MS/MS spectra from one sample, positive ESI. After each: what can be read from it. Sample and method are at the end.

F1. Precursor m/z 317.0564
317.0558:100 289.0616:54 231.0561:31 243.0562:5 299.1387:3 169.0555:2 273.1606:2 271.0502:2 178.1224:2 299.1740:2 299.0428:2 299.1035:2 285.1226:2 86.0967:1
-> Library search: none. Formula: undetermined. Mass differences fit CO to 289.0616, C3H2O3 to 231.0561. Retention 0.7 min.

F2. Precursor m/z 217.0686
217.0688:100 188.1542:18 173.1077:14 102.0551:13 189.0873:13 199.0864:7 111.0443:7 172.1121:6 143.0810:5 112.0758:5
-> Best ion formula, uncertain: C7H14NaO6+. A better scan would help confirm this. Retention 0.7 min.

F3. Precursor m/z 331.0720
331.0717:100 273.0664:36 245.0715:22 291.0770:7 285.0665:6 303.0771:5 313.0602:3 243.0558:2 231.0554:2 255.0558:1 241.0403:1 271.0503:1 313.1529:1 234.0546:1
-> Likely iron adduct ion: FeC12H21NO6+. Estimated probability 0.84. Retention 0.8 min.

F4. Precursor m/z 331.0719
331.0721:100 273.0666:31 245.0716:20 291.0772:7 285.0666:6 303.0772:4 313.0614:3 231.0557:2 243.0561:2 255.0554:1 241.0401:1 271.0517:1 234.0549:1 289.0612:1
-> Likely iron adduct ion: FeC12H21NO6+. Estimated probability 0.84. Retention 0.8 min.

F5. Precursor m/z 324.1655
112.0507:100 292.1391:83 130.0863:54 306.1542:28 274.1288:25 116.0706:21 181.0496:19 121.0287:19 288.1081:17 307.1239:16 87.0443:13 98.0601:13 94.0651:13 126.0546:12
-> Likely formula C13H25NO8 ([M+H]+, ion C13H26NO8+). A better scan would help confirm this. Estimated probability 0.89. Retention 0.9 min.
Annotated peaks: m/z 87.0443 C4H7O2+ | m/z 94.0651 C6H8N+ | m/z 98.0601 C5H8NO+ | m/z 116.0706 C5H10NO2+ | m/z 121.0287 C7H5O2+ | m/z 126.0546 C6H8NO2+ | m/z 130.0863 C6H12NO2+ | m/z 274.1288 C12H20NO6+ loss of CH6O2 | m/z 292.1391 C12H22NO7+ loss of CH4O | m/z 306.1542 C13H24NO7+ loss of H2O

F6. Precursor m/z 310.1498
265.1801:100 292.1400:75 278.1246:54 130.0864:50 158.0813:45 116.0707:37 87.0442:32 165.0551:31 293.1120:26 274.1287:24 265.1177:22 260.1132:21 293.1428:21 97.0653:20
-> Best ion formula, uncertain: C12H24NO8+. Estimated probability 0.57. Retention 0.9 min.
Annotated peaks: m/z 87.0442 C4H7O2+ | m/z 97.0653 C6H9O+ | m/z 116.0707 C5H10NO2+ | m/z 130.0864 C6H12NO2+ | m/z 158.0813 C7H12NO3+ | m/z 165.0551 C9H9O3+ | m/z 260.1132 C11H18NO6+ loss of CH6O2 | m/z 274.1287 C12H20NO6+ loss of 2 H2O | m/z 278.1246 C11H20NO7+ loss of CH4O | m/z 292.1400 C12H22NO7+ loss of H2O

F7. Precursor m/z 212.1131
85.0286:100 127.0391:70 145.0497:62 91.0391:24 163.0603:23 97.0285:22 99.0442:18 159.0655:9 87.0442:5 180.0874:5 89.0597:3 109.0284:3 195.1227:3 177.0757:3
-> [M+NH4]+ of C7H14O6; a weak lead is Methyl beta-galactoside, COC1OC(CO)C(O)C(O)C1O or something close to it. Class: Organooxygen compounds. Estimated probability 0.51. Retention 0.9 min.
Annotated peaks: m/z 85.0286 C4H5O2+ | m/z 87.0442 C4H7O2+ | m/z 91.0391 C3H7O3+ | m/z 97.0285 C5H5O2+ | m/z 99.0442 C5H7O2+ | m/z 127.0391 C6H7O3+ loss of CH11NO3 | m/z 145.0497 C6H9O4+ loss of CH9NO2 | m/z 159.0655 C7H11O4+ loss of 2 H2O + NH3 | m/z 163.0603 C6H11O5+ loss of CH7NO | m/z 180.0874 C6H14NO5+ loss of CH4O
Chance of each structure for C7H14O6 [M+NH4]+: 0.51 Methyl beta-galactoside, COC1OC(CO)C(O)C(O)C1O | 0.11 1-(5-hydroxy-4-methoxy-1,3-dioxan-2-yl)ethane-1,2-diol, COC1OC(C(O)CO)OCC1O | 0.38 other

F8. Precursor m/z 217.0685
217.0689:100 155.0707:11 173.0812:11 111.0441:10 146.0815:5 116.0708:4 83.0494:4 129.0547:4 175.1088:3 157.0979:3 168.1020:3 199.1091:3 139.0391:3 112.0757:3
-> Best ion formula, uncertain: C7H14NaO6+. A better scan would help confirm this. Retention 0.9 min.

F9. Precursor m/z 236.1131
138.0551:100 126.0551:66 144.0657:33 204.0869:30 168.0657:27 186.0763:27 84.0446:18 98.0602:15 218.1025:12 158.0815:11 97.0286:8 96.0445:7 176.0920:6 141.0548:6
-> [M+H]+ of C9H17NO6; probably Methyl 2-acetamido-2-deoxy-glucopyranoside, COC1OC(CO)C(O)C(O)C1NC(C)=O or a near isomer. Class: Organooxygen compounds. Estimated probability 0.78. Retention 0.9 min.
Annotated peaks: m/z 84.0446 C4H6NO+ | m/z 96.0445 C5H6NO+ | m/z 97.0286 C5H5O2+ | m/z 98.0602 C5H8NO+ | m/z 126.0551 C6H8NO2+ | m/z 138.0551 C7H8NO2+ loss of C2H10O4 | m/z 141.0548 C7H9O3+ loss of C2H9NO3 | m/z 144.0657 C6H10NO3+ loss of C3H8O3 | m/z 158.0815 C7H12NO3+ loss of C2H6O3 | m/z 168.0657 C8H10NO3+ loss of CH8O3 | m/z 176.0920 C7H14NO4+ loss of C2H4O2 | m/z 186.0763 C8H12NO4+ loss of CH6O2 | m/z 204.0869 C8H14NO5+ loss of CH4O | m/z 218.1025 C9H16NO5+ loss of H2O

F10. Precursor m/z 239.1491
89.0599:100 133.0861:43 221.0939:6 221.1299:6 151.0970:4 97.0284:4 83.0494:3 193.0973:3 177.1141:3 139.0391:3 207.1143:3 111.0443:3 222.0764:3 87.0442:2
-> [M+H]+ of C10H22O6, probably pentaethylene glycol, OCCOCCOCCOCCOCCO. Estimated probability 0.82. Retention 1.0 min.
Annotated peaks: m/z 89.0599 C4H9O2+ | m/z 133.0861 C6H13O3+ | m/z 151.0970 C6H15O4+ loss of C4H8O2
Chance of each structure for C10H22O6 [M+H]+: 0.82 pentaethylene glycol, OCCOCCOCCOCCOCCO | 0.18 other

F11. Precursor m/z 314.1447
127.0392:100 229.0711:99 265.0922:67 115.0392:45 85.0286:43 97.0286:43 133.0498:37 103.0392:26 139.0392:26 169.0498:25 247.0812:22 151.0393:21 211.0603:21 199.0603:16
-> [M+NH4]+ of C11H20O9; a weak lead is COC(=O)C1(OC)CC(O)C(O)C(C(O)C(O)CO)O1 or something close to it. Estimated probability 0.50. Retention 1.0 min.
Annotated peaks: m/z 85.0286 C4H5O2+ | m/z 97.0286 C5H5O2+ | m/z 103.0392 C4H7O3+ | m/z 115.0392 C5H7O3+ | m/z 127.0392 C6H7O3+ | m/z 133.0498 C5H9O4+ | m/z 139.0392 C7H7O3+ | m/z 151.0393 C8H7O3+ | m/z 169.0498 C8H9O4+ | m/z 199.0603 C9H11O5+ | m/z 211.0603 C10H11O5+ | m/z 229.0711 C10H13O6+ loss of CH11NO3 | m/z 247.0812 C10H15O7+ loss of CH9NO2 | m/z 265.0922 C10H17O8+ loss of CH7NO
Chance of each structure for C11H20O9 [M+NH4]+: 0.20 COC(=O)C1(OC)CC(O)C(O)C(C(O)C(O)CO)O1 | 0.80 other

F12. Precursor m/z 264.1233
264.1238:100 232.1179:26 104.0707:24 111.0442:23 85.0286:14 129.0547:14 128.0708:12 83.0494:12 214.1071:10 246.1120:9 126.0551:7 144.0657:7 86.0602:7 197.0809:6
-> Ion formula C14H18NO4+; adduct and structure open. Estimated probability 1.00. Retention 1.1 min.
Annotated peaks: m/z 83.0494 C5H7O+ | m/z 85.0286 C4H5O2+ | m/z 86.0602 C4H8NO+ | m/z 104.0707 C4H10NO2+ | m/z 111.0442 C6H7O2+ | m/z 126.0551 C6H8NO2+ | m/z 128.0708 C6H10NO2+ | m/z 129.0547 C6H9O3+ | m/z 144.0657 C6H10NO3+ | m/z 197.0809 C10H13O4+ loss of C4H5N | m/z 214.1071 C10H16NO4+ loss of C4H2 | m/z 246.1120 C14H16NO3+ loss of H2O | m/z 264.1238 C14H18NO4+ (precursor)

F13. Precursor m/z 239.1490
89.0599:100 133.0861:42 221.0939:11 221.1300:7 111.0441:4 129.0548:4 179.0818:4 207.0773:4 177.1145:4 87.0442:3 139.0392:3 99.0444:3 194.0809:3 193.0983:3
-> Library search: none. Formula candidates: C10H23O6+ (score 0.53, explains 60%). The first would be C10H22O6 as [M+H]+. Under C10H23O6+: fragments: 133.0861 C6H13O3+, 129.0548 C6H9O3+, 111.0441 C6H7O2+, 89.0599 C4H9O2+. Retention 1.1 min.

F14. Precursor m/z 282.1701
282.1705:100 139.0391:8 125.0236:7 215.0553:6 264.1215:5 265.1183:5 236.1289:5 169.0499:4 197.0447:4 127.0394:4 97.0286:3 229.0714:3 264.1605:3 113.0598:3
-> Best ion formula, uncertain: C15H24NO4+. Estimated probability 0.67. Retention 1.1 min.
Annotated peaks: m/z 97.0286 C5H5O2+ | m/z 113.0598 C6H9O2+ | m/z 125.0236 C6H5O3+ | m/z 127.0394 C6H7O3+ | m/z 139.0391 C7H7O3+ | m/z 169.0499 C8H9O4+ | m/z 236.1289 C13H18NO3+ loss of C2H6O | m/z 264.1605 C15H22NO3+ loss of H2O | m/z 282.1705 C15H24NO4+ (precursor)

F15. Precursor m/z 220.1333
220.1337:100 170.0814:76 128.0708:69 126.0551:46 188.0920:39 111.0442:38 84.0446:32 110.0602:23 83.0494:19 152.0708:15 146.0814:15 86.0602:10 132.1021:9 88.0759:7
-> Likely formula C13H17NO2 ([M+H]+, ion C13H18NO2+). Estimated probability 0.79. Retention 1.2 min.
Annotated peaks: m/z 83.0494 C5H7O+ | m/z 84.0446 C4H6NO+ | m/z 86.0602 C4H8NO+ | m/z 88.0759 C4H10NO+ | m/z 110.0602 C6H8NO+ | m/z 111.0442 C6H7O2+ | m/z 126.0551 C6H8NO2+ loss of C7H10 | m/z 128.0708 C6H10NO2+ loss of C7H8 | m/z 132.1021 C6H14NO2+ loss of C7H4 | m/z 152.0708 C8H10NO2+ loss of C5H8 | m/z 220.1337 C13H18NO2+ (precursor)

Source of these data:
Source given for the study: Ocean Environmental Samples
Acquired on: Q Exactive
Study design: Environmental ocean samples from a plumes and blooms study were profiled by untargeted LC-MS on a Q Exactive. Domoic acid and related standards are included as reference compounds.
Run details: method: Q Exactive LC-MS
Project: 220420 PlumesBlooms EnvMetabOrbi
